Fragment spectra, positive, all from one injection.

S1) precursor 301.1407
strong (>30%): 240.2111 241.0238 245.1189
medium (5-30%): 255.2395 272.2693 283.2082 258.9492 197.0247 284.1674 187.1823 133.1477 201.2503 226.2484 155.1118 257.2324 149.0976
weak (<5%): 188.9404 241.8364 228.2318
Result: Composition C16H22NaO4+; not identified further. Another ion of the same compound would help confirm this. Much of the strong signal is not assigned to this ion. It comes off at 25.1 min.

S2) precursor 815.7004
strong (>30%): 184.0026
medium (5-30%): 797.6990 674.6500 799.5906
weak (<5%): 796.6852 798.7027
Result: Tentative composition C47H96N2O6P+. This scan alone may not settle the call. It comes off at 25.1 min.

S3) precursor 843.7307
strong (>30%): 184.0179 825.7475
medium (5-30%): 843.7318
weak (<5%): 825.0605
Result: Tentative composition C49H100N2O6P+. This scan alone may not settle the call. It comes off at 25.1 min.

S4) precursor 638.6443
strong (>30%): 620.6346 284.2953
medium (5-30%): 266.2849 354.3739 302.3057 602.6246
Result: Probably Cer 41:0;O2, C41H83NO3, as [M+H]+. It comes off at 25.2 min.
Annotated peaks: m/z 620.6346 C41H82NO2+ (H2O lost); m/z 602.6246 C41H80NO+ (2 H2O lost); m/z 354.3739 C23H48NO+; m/z 302.3057 C18H40NO2+; m/z 284.2953 C18H38NO+; m/z 266.2849 C18H36N+

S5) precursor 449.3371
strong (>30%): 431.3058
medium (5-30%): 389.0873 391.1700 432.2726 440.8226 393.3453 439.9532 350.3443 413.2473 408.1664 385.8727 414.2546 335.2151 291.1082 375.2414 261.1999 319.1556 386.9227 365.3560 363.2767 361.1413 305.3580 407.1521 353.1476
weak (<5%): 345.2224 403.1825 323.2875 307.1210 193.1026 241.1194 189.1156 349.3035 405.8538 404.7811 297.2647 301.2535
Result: Tentative composition C26H45N2O4+. This scan alone may not settle the call. It comes off at 25.2 min.

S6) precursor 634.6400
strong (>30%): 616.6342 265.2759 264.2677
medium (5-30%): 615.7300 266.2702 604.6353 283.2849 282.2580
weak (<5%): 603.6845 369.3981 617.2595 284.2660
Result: Tentative composition C42H82NO2+. What was isolated is the M+2 isotope of that ion. It comes off at 25.3 min.

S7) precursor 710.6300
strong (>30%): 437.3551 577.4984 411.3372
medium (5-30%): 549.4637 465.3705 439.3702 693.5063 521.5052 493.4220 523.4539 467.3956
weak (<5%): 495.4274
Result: Composition C43H84NO6+; not identified further. This scan alone may not settle the call. Much of the strong signal is not assigned to this ion. It comes off at 25.3 min.

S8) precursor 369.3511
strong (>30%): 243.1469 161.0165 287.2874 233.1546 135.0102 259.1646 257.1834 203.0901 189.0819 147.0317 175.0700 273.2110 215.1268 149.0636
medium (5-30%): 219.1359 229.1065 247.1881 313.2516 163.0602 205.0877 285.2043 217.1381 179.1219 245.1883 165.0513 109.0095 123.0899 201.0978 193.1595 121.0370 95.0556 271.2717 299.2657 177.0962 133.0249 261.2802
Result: Composition C27H45+; not identified further. This scan alone may not settle the call. Much of the strong signal is not assigned to this ion. It comes off at 25.3 min.

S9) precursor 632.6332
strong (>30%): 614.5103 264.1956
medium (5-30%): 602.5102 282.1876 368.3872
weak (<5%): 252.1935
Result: Composition C42H82NO2+; not identified further. This scan alone may not settle the call. Much of the strong signal is not assigned to this ion. It comes off at 25.4 min.

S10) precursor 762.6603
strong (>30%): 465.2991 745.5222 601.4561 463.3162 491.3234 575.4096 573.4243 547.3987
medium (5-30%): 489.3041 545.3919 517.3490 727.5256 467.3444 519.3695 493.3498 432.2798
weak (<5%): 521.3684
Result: Composition C47H88NO6+; not identified further. This scan alone may not settle the call. Much of the strong signal is not assigned to this ion. It comes off at 25.4 min.

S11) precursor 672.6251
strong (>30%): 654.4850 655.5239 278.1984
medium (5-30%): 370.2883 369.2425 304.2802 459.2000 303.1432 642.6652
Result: Composition C42H83NNaO3+; not identified further. Another ion of the same compound would help confirm this. It comes off at 25.5 min.

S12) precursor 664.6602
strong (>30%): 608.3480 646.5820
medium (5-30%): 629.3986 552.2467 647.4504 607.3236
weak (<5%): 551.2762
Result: Tentative composition C43H86NO3+. This scan alone may not settle the call. Much of the strong signal is not assigned to this ion. It comes off at 25.5 min.

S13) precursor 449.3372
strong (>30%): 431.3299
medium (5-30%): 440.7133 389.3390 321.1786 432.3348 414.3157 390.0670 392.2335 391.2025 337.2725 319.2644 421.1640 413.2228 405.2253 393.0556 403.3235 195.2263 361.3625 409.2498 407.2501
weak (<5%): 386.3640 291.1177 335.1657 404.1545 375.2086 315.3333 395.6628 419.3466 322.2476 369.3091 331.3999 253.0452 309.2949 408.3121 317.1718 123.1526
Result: Tentative composition C26H45N2O4+. It comes off at 25.7 min.

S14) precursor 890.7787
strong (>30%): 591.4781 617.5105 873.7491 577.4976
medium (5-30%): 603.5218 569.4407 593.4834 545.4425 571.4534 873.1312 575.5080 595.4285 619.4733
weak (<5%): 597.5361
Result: Tentative composition C55H104NO7+. This scan alone may not settle the call. It comes off at 25.8 min.

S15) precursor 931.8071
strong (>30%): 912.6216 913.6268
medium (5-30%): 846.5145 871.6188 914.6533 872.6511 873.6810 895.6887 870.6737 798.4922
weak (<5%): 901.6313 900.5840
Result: Tentative composition C57H107N2O7+. Another ion of the same compound would help confirm this. It comes off at 25.8 min.

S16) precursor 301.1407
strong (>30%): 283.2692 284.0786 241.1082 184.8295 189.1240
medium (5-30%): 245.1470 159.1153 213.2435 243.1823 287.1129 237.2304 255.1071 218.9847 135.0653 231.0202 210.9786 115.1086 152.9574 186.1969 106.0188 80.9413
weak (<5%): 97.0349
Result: Tentative composition C16H22NaO4+. This scan alone may not settle the call. Much of the strong signal is not assigned to this ion. It comes off at 25.8 min.

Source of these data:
MS platform: LTQ Velos ETD
Preparation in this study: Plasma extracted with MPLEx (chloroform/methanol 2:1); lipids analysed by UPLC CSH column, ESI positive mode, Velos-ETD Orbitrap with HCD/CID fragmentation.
Run type: pooled QC
Method: LC-MS/MS lipidomics, positive mode
Study: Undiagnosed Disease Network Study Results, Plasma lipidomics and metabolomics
